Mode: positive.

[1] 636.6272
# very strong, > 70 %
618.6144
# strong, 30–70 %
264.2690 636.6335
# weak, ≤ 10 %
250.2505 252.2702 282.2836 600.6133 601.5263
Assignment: Tentatively the lipid Cer 41:1;O2 (C41H81NO3, [M+H]+). Retention time: 8.2 min.
Peak assignments: m/z 636.6335 precursor; m/z 618.6144 C41H80NO2+ (loss of H2O); m/z 264.2690 C18H34N+

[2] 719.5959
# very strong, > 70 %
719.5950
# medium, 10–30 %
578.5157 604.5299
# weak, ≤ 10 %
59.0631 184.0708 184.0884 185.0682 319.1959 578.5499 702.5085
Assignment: Ion formula probably C43H79N2O6+. This ion alone may not settle the call. Retention time: 8.2 min.
Peak assignments: m/z 719.5950 precursor; m/z 604.5299 C38H70NO4+; m/z 578.5499 C37H72NO3+; m/z 578.5157 C36H68NO4+; m/z 184.0884 C13H12O+•

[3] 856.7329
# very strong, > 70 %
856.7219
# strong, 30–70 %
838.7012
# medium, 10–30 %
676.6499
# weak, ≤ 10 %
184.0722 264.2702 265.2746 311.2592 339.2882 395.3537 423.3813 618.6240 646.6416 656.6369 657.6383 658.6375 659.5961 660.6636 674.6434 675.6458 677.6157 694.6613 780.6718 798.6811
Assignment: Ion formula probably C54H98NO6+. A better scan would help confirm this. Retention time: 8.2 min.
Peak assignments: m/z 838.7012 C54H94O6+•; m/z 676.6499 C48H84O+•; m/z 675.6458 C48H83O+; m/z 659.5961 C43H79O4+; m/z 658.6375 C40H84NO5+; m/z 657.6383 C41H85O5+; m/z 395.3537 C25H47O3+; m/z 339.2882 C21H39O3+; m/z 264.2702 C18H34N+

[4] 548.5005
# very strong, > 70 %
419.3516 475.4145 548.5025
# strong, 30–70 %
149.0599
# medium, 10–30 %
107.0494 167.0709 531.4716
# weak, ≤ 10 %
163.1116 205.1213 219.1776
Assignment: [M+NH4]+ of C35H62O3; probably Irganox 1076, CCCCCCCCCCCCCCCCCCOC(=O)CCc1cc(C(C)(C)C)c(O)c(C(C)(C)C)c1 or a near isomer. Likely class: Fatty Acyls. Retention time: 8.2 min.
Chance of each structure for C35H62O3 [M+NH4]+: Irganox 1076, CCCCCCCCCCCCCCCCCCOC(=O)CCc1cc(C(C)(C)C)c(O)c(C(C)(C)C)c1, p=0.77; octadecyl 3-(2,3-ditert-butyl-4-hydroxyphenyl)propanoate, CCCCCCCCCCCCCCCCCCOC(=O)CCc1ccc(O)c(C(C)(C)C)c1C(C)(C)C, p=0.03; not listed, p=0.20
Peak assignments: m/z 548.5025 precursor; m/z 475.4145 C31H55O3+ (loss of C4H11N); m/z 419.3516 C27H47O3+; m/z 167.0709 C9H11O3+; m/z 163.1116 C11H15O+; m/z 149.0599 C9H9O2+; m/z 107.0494 C7H7O+

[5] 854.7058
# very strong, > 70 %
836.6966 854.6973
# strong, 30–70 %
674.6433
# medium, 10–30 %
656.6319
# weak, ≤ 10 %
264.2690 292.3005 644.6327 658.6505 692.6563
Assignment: Mass differences fit H2O to 836.6966, C6H12O6 to 674.6433. Formula: undetermined. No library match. Retention time: 8.2 min.

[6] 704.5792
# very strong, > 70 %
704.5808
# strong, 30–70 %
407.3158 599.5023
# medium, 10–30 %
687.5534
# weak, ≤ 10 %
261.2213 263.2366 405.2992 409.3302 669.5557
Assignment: C43H78NO6+; most likely C43H74O6 as [M+NH4]+. No structure assigned. Retention time: 8.3 min.
Peak assignments: m/z 704.5808 precursor; m/z 687.5534 C43H75O6+ (loss of NH3); m/z 599.5023 C39H67O4+; m/z 409.3302 C25H45O4+; m/z 407.3158 C25H43O4+; m/z 405.2992 C25H41O4+; m/z 263.2366 C18H31O+; m/z 261.2213 C18H29O+

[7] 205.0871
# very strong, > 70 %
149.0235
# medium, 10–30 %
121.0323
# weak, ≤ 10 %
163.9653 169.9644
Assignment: [M+H-H2O]+ of C12H14O4, probably Monobutyl phthalate, CCCCOC(=O)c1ccccc1C(=O)O. Retention time: 8.4 min.
Chance of each structure for C12H14O4 [M+H-H2O]+: Monobutyl phthalate, CCCCOC(=O)c1ccccc1C(=O)O, p=0.82; not listed, p=0.18
Peak assignments: m/z 149.0235 C8H5O3+ (loss of C4H8)

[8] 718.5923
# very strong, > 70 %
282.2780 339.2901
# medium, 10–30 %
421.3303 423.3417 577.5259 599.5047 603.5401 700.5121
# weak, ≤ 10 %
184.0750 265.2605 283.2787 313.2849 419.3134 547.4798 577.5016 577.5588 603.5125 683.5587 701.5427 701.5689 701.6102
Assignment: Ion formula probably C44H80NO6+. Retention time: 8.6 min.
Peak assignments: m/z 701.5689 C44H77O6+ (loss of NH3); m/z 683.5587 C44H75O5+ (loss of H2O + NH3); m/z 603.5125 C42H67O2+; m/z 599.5047 C39H67O4+; m/z 421.3303 C26H45O4+; m/z 419.3134 C26H43O4+; m/z 339.2901 C21H39O3+; m/z 282.2780 C18H36NO+; m/z 184.0750 C12H10NO+

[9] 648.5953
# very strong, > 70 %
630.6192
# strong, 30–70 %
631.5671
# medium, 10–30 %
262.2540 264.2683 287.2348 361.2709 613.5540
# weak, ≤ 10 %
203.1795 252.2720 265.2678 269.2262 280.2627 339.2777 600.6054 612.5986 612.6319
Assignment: Composition C41H78NO4+; not identified further. A better scan would help confirm this. Retention time: 8.6 min.

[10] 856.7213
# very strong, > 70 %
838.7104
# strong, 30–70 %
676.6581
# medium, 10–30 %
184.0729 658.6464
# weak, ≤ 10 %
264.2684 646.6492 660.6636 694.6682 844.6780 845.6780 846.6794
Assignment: Tentatively the lipid HexCer 44:1;O3 (C50H97NO9, [M+H]+). Retention time: 8.7 min.
Peak assignments: m/z 838.7104 C50H96NO8+ (loss of H2O); m/z 694.6682 C44H88NO4+; m/z 676.6581 C44H86NO3+; m/z 658.6464 C44H84NO2+; m/z 646.6492 C43H84NO2+; m/z 264.2684 C18H34N+; m/z 184.0729 C9H12O4+•

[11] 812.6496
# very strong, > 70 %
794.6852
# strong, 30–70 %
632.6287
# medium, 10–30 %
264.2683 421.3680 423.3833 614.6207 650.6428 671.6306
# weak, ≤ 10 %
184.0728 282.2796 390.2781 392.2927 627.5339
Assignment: Composition C47H91NO7P+; not identified further. Retention time: 8.9 min.
Peak assignments: m/z 671.6306 C45H83O3+; m/z 650.6428 C42H84NO3+; m/z 614.6207 C42H80NO+; m/z 423.3833 C27H51O3+; m/z 421.3680 C27H49O3+; m/z 264.2683 C18H34N+; m/z 184.0728 C5H15NO4P+

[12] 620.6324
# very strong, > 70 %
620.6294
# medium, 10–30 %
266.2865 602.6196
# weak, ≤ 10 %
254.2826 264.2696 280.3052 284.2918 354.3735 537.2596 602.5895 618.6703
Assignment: Composition C41H82NO2+; not identified further. A better scan would help confirm this. Retention time: 8.9 min.
Chance of each structure for C41H81NO2 [M+H]+: CCCCCCCCCCCCCC=CC(O)C(C)NC(=O)CCCCCCCCCCCCCCCCCCCCCC (in silico), p=0.11; CCCCCCCCCCCCCC=CCC(CO)NC(=O)CCCCCCCCCCCCCCCCCCCCCC (in silico), p=0.04; not listed, p=0.85
Peak assignments: m/z 620.6294 precursor; m/z 602.6196 C41H80NO+ (loss of H2O); m/z 354.3735 C23H48NO+; m/z 264.2696 C18H34N+; m/z 254.2826 C17H36N+

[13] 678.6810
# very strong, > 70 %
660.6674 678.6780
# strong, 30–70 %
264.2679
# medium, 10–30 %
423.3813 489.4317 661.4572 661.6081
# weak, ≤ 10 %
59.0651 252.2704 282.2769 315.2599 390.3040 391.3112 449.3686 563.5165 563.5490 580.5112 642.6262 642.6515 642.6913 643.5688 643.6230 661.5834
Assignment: Reads as inorganic or metal-containing ion. A better scan would help confirm this. Retention time: 8.9 min.

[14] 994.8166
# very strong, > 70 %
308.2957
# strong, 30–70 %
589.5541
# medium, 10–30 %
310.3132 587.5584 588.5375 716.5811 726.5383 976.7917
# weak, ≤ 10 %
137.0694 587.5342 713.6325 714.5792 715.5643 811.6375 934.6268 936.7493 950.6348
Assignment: C59H113NO8P+; most likely C59H112NO8P as [M+H]+. No structure assigned. Retention time: 9.0 min.
Chance of each structure for C59H112NO8P [M+H]+: CCCCCCCCC=CCCCCCCCCOCC(COP(=O)(O)OCCNC(=O)CCCCCCCC=CCCCCCCCC)OC(=O)CCCCCCCC=CCCCCCCCC, p=0.30; not listed, p=0.70
Peak assignments: m/z 976.7917 C59H109O8P+•; m/z 726.5383 C41H77NO7P+; m/z 714.5792 C41H81NO6P+; m/z 589.5541 C39H73O3+; m/z 588.5375 C38H70NO3+; m/z 587.5584 C36H75O5+; m/z 308.2957 C20H38NO+

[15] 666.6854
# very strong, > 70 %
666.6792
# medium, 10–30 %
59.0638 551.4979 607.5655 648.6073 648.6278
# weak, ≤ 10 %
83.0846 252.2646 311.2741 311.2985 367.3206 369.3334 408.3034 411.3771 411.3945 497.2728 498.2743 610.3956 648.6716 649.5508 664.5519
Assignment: Reads as inorganic or metal-containing ion. A better scan would help confirm this. Retention time: 9.0 min.

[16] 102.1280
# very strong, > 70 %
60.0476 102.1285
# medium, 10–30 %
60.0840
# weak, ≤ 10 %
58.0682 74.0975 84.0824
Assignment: Ion formula probably C6H16N+. Much of the strong signal is not assigned to this ion. Retention time: 9.1 min.

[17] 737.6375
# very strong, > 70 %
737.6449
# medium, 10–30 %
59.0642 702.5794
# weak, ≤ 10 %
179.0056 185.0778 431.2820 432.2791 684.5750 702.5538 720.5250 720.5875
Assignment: Composition C44H85N2O6+; not identified further. This ion alone may not settle the call. Retention time: 9.1 min.

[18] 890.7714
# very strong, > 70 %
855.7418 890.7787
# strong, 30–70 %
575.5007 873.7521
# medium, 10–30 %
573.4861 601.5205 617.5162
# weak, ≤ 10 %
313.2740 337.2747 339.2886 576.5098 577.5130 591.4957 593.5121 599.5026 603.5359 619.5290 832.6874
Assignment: Ion formula probably C55H104NO7+. Retention time: 9.1 min.
Peak assignments: m/z 890.7787 precursor; m/z 873.7521 C55H101O7+ (loss of NH3); m/z 855.7418 C55H99O6+ (loss of H2O + NH3); m/z 619.5290 C39H71O5+; m/z 617.5162 C39H69O5+; m/z 603.5359 C39H71O4+; m/z 601.5205 C39H69O4+; m/z 593.5121 C37H69O5+; m/z 591.4957 C37H67O5+; m/z 575.5007 C37H67O4+; m/z 573.4861 C37H65O4+; m/z 337.2747 C21H37O3+; m/z 313.2740 C19H37O3+

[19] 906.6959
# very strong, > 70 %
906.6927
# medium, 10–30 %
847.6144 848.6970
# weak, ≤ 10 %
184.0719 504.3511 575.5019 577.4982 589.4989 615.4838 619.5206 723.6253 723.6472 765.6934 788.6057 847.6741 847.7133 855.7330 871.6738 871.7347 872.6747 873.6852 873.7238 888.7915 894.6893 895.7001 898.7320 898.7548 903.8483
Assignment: Ion formula probably C53H97NO8P+. A better scan would help confirm this. Retention time: 9.1 min.

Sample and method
Sample origin: Mus musculus
Time: 24 weeks of age
Material: sciatic nerve
Treatment: high-fat diet plus streptozotocin
Strain: C57BL/6
Dataset: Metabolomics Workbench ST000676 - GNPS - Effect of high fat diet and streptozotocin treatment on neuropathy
